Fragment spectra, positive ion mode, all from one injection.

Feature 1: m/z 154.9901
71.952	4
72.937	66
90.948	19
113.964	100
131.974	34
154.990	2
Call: Reads as inorganic or metal-containing ion. Estimated probability 0.80. Retention time: 5.0 min.

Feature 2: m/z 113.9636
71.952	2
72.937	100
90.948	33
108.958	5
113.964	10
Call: Probably not a sample metabolite as such: iron adduct ion, FeC2H4NO+. Estimated probability 0.97. Retention time: 5.1 min.

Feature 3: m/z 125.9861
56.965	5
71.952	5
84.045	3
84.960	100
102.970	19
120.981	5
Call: Probably not a sample metabolite as such: calcium adduct ion, CaC3H4NO2+. Estimated probability 0.65. Retention time: 5.0 min.

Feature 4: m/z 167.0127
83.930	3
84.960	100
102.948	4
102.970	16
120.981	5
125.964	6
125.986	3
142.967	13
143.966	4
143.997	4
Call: Reads as inorganic or metal-containing ion. Estimated probability 0.80. Retention time: 5.0 min.

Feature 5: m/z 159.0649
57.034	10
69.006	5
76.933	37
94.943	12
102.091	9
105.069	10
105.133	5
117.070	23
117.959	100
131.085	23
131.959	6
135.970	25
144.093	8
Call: Reads as inorganic or metal-containing ion. This scan alone may not settle the call. Estimated probability 0.78. Retention time: 5.0 min.

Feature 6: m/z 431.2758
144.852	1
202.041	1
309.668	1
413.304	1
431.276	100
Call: The ion is C24H40NaO5+. This scan alone may not settle the call. Retention time: 4.7 min.

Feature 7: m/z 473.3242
64.970	3
70.989	3
81.873	3
87.978	3
119.086	4	C9H11+
128.152	3
129.921	4
149.064	3
173.210	3
279.335	4
411.328	4
431.277	100	C24H40NaO5+ (loss of C3H6)
432.280	69
433.282	4
473.323	94	C27H46NaO5+ precursor
Call: Tentative composition C27H46NaO5+. Estimated probability 0.54. Retention time: 4.7 min.
Chance of each structure for C27H46O5 [M+Na]+: CC(C)OC(=O)CCC(C)C1CCC2C3C(O)C(O)C4CC(O)CCC4(C)C3CCC12C (0.30); CCCOC(=O)CCC(C)C1CCC2C3C(O)CC4CC(O)CCC4(C)C3CC(O)C12C (0.04); CC(C)OC1CC2CC(O)CCC2(C)C2CC(O)C3(C)C(C(C)CCC(=O)O)CCC3C12 (0.03); CC(C)OC(=O)CCC(C)C1CCC2C3C(O)CC4CC(O)CCC4(C)C3CC(O)C12C (0.03); not listed (0.60)

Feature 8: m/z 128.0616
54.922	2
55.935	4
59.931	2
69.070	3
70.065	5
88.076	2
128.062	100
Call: Reads as inorganic or metal-containing ion. This scan alone may not settle the call. Estimated probability 0.73. Retention time: 4.7 min.

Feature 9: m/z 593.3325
53.024	5
56.075	6
124.944	6
136.112	13	C9H14N+
149.872	7
170.869	7
180.102	100	C10H14NO2+
299.174	11	C15H25NO5+•
303.170	12	C17H23N2O3+
347.161	21	C18H23N2O5+
543.229	6
Call: [M+H]+ of C33H44N4O6; best candidate, uncertain: Urobilinogen, CCC1=C(C)C(Cc2[nH]c(Cc3[nH]c(CC4NC(=O)C(C)=C4CC)c(C)c3CCC(=O)O)c(CCC(=O)O)c2C)NC1=O. Class: Tetrapyrroles and derivatives. Estimated probability 0.58. Retention time: 5.0 min.
Chance of each structure for C33H44N4O6 [M+H]+: Urobilinogen, CCC1=C(C)C(Cc2[nH]c(Cc3[nH]c(CC4NC(=O)C(C)=C4CC)c(C)c3CCC(=O)O)c(CCC(=O)O)c2C)NC1=O (0.58); CCC1=C(C)C(Cc2[nH]c(Cc3[nH]c(CC4NC(=O)C(CC)=C4C)c(C)c3CCC(=O)O)c(CCC(=O)O)c2C)NC1=O (0.08); not listed (0.34)

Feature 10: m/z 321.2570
69.070	1	C5H9+
81.070	3	C6H9+
91.054	2	C7H7+
95.086	5	C7H11+
105.070	2	C8H9+
106.953	1
107.085	2	C8H11+
109.101	2	C8H13+
117.070	2	C9H9+
121.101	2	C9H13+
123.117	1	C9H15+
131.085	2	C10H11+
133.101	2	C10H13+
135.117	3	C10H15+
145.101	7	C11H13+
148.120	1
149.133	2	C11H17+
157.101	2	C12H13+
159.116	10	C12H15+
161.133	3	C12H17+
173.133	3	C13H17+
185.133	3	C14H17+
203.179	3	C15H23+
208.202	2
211.148	11	C16H19+
213.164	2	C16H21+
225.164	3	C17H21+ (loss of C7H12)
227.180	2	C17H23+ (loss of C7H10)
239.181	2
251.179	2	C19H23+ (loss of C5H10)
265.195	10	C20H25+ (loss of C4H8)
279.210	2	C21H27+ (loss of C3H6)
293.230	2
321.257	100	C24H33+ precursor
Call: Tentative composition C24H33+. This scan alone may not settle the call. Estimated probability 0.74. Retention time: 5.1 min.

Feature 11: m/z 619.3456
148.073	24	C7H11NNaO+
184.073	3
202.084	90	C10H13NNaO2+
203.087	6
315.167	100
316.171	12
327.167	20
Call: [M+Na]+ of C33H48N4O6, probably Stercobilinogen, CCC1C(=O)NC(Cc2[nH]c(Cc3[nH]c(CC4NC(=O)C(C)C4CC)c(C)c3CCC(=O)O)c(CCC(=O)O)c2C)C1C. Estimated probability 0.77. Retention time: 5.1 min.
Chance of each structure for C33H48N4O6 [M+Na]+: Stercobilinogen, CCC1C(=O)NC(Cc2[nH]c(Cc3[nH]c(CC4NC(=O)C(C)C4CC)c(C)c3CCC(=O)O)c(CCC(=O)O)c2C)C1C (0.77); not listed (0.23)

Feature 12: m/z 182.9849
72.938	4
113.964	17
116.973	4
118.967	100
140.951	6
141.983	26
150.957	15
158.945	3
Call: Reads as inorganic or metal-containing ion. Estimated probability 0.80. Retention time: 4.9 min.

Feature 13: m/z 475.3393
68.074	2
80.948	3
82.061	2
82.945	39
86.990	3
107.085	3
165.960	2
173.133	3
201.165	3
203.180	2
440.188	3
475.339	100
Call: Fragments with one fitting formula: 173.133 C13H17+, 107.085 C8H11+. Retention time: 5.1 min.

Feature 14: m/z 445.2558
56.085	4
75.026	22
76.934	4
132.944	5
228.059	5
285.246	5
427.245	100	C24H36NaO5+ (loss of H2O)
445.254	37	C24H38NaO6+ precursor
Call: Tentative composition C24H38NaO6+. Estimated probability 0.81. Retention time: 4.8 min.

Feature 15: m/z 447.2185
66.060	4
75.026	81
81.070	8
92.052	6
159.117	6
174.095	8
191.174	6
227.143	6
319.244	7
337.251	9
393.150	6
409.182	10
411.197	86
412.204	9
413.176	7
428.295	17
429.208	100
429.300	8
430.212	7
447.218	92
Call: Neutral losses: H2O to 429.208, 2 H2O to 411.197. Fragments with one fitting formula: 159.117 C12H15+, 81.070 C6H9+. Retention time: 5.1 min.

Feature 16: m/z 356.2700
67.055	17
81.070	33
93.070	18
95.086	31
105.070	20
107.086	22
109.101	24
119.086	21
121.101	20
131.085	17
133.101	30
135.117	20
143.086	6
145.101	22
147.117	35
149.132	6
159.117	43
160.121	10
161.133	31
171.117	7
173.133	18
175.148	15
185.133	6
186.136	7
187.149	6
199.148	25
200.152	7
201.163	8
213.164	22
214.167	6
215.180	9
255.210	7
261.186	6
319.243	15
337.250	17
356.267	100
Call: Fragments with one fitting formula: 173.133 C13H17+, 171.117 C13H15+, 161.133 C12H17+, 159.117 C12H15+, 149.132 C11H17+, 147.117 C11H15+, 145.101 C11H13+, 143.086 C11H11+, 135.117 C10H15+, 133.101 C10H13+, 131.085 C10H11+, 121.101 C9H13+, 119.086 C9H11+, 109.101 C8H13+, 107.086 C8H11+, 105.070 C8H9+, 95.086 C7H11+, 93.070 C7H9+, 81.070 C6H9+, 67.055 C5H7+. Candidate ion formulas, none certain: C22H34N3O+ (100% of fragment height). Retention time: 4.9 min.

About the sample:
Sample origin: Rattus
Mass spectrometer: Q Exactive
Study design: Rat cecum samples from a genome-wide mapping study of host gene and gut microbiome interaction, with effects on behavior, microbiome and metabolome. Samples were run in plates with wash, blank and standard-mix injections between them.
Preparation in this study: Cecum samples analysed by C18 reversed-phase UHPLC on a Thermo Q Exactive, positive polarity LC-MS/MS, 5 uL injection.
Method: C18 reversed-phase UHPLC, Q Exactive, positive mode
Material: cecum
Title: SEED - Rat Cecum
